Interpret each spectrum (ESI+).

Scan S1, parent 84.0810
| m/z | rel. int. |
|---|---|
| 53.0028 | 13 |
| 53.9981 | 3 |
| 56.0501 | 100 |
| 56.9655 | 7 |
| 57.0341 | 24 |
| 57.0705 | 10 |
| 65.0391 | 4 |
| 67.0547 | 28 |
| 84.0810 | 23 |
Ion C5H10N+, likely [M+H]+ of C5H9N; structure open. Retention time: 257 s. CE 30.
Chance of each structure for C5H9N [M+H]+: Pentanenitrile, CCCCC#N, p=31%; 2-methyl-3-methylideneazetidine, C=C1CNC1C, p=4%; not listed, p=65%
Annotated peaks: 56.0501 C3H6N+ (loss of C2H4); 57.0705 C4H9+ (loss of HCN); 67.0547 C5H7+ (loss of NH3); 84.0810 C5H10N+ (precursor)

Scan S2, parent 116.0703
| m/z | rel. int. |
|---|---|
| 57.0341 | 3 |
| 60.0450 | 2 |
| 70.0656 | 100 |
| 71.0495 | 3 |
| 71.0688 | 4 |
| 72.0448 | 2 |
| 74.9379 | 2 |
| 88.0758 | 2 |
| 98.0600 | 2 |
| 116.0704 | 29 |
[M+H]+ of C5H9NO2, probably Proline, O=C(O)C1CCCN1. Retention time: 244 s. CE 30.
Chance of each structure for C5H9NO2 [M+H]+: Proline, O=C(O)C1CCCN1, p=90%; not listed, p=10%
Annotated peaks: 70.0656 C4H8N+ pyrrolinium (proline/pyrrolidine immonium); 116.0704 C5H10NO2+ (precursor)

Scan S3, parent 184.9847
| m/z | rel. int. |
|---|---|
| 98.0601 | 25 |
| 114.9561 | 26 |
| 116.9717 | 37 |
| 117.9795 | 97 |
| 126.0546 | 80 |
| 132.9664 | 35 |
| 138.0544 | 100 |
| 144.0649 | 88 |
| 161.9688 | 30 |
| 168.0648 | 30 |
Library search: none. No formula scored well. Retention time: 247 s. CE 30.

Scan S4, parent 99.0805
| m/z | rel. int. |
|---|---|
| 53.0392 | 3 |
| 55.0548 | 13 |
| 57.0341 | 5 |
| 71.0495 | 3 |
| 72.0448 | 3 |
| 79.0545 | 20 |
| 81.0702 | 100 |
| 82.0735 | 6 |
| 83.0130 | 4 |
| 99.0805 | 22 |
Ion C6H11O+, likely [M+H]+ of C6H10O; structure open. Retention time: 247 s. CE 30.
Chance of each structure for C6H10O [M+H]+: Cyclohexanone, O=C1CCCCC1, p=25%; 3-methylcyclopentanone, CC1CCC(=O)C1, p=8%; 4-hexen-3-one, CC=CC(=O)CC, p=7%; not listed, p=60%
Annotated peaks: 55.0548 C4H7+ (loss of C2H4O); 57.0341 C3H5O+ (loss of C3H6); 81.0702 C6H9+ (loss of H2O); 99.0805 C6H11O+ (precursor)

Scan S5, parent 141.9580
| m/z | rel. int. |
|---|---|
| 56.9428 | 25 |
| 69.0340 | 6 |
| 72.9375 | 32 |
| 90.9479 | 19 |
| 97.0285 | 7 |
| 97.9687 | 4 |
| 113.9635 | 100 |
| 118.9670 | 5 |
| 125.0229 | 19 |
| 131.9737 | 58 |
Reads as inorganic or metal-containing ion. Retention time: 256 s. CE 30.

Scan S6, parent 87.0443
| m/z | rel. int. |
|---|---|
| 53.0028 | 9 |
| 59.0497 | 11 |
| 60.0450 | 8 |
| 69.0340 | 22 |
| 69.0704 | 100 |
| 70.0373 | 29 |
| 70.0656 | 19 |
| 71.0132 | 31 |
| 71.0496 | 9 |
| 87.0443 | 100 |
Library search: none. No formula scored well. Small ions: 71.0496 C4H7O+, 71.0132 C3H3O2+, 69.0340 C4H5O+. The spectrum may be mixed. Retention time: 255 s. CE 30.

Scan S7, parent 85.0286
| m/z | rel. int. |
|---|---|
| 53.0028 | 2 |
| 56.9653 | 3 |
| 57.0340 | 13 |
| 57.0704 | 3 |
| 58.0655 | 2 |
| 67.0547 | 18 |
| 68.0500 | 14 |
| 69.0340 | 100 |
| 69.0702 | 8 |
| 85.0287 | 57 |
Best ion formula, uncertain: C4H5O2+. The spectrum may be mixed. Retention time: 254 s. CE 30.

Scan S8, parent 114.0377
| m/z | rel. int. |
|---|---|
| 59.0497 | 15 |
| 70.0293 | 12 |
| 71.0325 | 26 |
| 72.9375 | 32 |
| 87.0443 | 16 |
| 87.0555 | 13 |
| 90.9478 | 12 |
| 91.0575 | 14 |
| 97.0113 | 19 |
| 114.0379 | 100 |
Best ion formula, uncertain: C4H5N2O2+. The selected precursor is its M+1 isotope peak. The spectrum may be mixed. Retention time: 244 s. CE 30.

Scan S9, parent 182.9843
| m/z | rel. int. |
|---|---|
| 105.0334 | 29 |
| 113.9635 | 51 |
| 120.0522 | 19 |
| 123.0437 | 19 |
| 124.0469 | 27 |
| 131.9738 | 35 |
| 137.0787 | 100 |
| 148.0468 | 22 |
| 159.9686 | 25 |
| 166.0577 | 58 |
Reads as inorganic or metal-containing ion. This scan alone may not settle the call. Retention time: 265 s. CE 30.

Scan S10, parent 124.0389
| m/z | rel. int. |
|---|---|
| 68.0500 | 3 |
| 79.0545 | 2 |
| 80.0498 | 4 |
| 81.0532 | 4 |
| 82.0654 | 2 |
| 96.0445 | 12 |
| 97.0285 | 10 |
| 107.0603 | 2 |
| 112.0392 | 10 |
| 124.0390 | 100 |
Best ion formula, uncertain: C6H6NO2+. Retention time: 262 s. CE 30.
Annotated peaks: 68.0500 C4H6N+ (loss of C2O2); 80.0498 C5H6N+ (loss of CO2); 96.0445 C5H6NO+ (loss of CO); 97.0285 C5H5O2+ (loss of HCN); 124.0390 C6H6NO2+ (precursor)

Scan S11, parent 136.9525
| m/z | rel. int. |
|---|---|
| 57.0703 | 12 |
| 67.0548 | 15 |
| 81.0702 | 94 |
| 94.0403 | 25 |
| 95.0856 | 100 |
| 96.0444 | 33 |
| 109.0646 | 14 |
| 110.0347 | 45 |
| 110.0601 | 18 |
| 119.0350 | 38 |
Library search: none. No formula scored well. The spectrum may be mixed. Retention time: 264 s. CE 30.

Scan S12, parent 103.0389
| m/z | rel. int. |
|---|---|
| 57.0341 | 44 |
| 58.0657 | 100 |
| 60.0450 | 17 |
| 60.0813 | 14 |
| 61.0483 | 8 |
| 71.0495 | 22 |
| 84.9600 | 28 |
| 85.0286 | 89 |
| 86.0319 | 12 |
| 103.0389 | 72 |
Best ion formula, uncertain: C4H7O3+. Retention time: 262 s. CE 30.

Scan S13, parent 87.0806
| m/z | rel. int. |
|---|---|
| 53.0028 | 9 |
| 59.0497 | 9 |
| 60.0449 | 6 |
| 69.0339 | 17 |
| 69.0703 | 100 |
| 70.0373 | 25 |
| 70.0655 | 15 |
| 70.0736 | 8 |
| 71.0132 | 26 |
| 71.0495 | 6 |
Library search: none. No formula scored well. Mass differences fit H2O to 69.0703. Small ions: 71.0495 C4H7O+, 69.0703 C5H9+, 59.0497 C3H7O+. The spectrum may be mixed. Retention time: 252 s. CE 30.

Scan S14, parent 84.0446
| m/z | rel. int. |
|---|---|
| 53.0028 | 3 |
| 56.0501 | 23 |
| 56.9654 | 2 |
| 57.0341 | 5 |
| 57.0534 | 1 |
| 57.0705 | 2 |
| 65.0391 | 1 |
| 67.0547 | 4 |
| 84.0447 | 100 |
Ion C4H6NO+, likely [M+H]+ of C4H5NO; structure open. The spectrum may be mixed. Retention time: 262 s. CE 30.
Annotated peaks: 53.0028 C3HO+ (loss of CH5N); 56.0501 C3H6N+ (loss of CO); 57.0341 C3H5O+ (loss of HCN); 84.0447 C4H6NO+ (precursor)

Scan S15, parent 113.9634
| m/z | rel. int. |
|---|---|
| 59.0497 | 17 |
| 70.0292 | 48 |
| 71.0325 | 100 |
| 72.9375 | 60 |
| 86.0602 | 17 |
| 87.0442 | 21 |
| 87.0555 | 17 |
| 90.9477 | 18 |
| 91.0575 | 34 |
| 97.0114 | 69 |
Probably not a sample metabolite as such: iron adduct ion, FeC2H4NO+. This scan alone may not settle the call. The spectrum may be mixed. Retention time: 265 s. CE 30.

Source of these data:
Organism or sample type: Homo sapiens
Time: 72 h pyruvate deprivation
Method: positive mode, HSS T3 reversed phase
Strain: RKO
Genotype: SIRT3 knockdown (shSIRT3)
Treatment: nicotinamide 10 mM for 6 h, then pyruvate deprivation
Material: colorectal cancer cells
Dataset: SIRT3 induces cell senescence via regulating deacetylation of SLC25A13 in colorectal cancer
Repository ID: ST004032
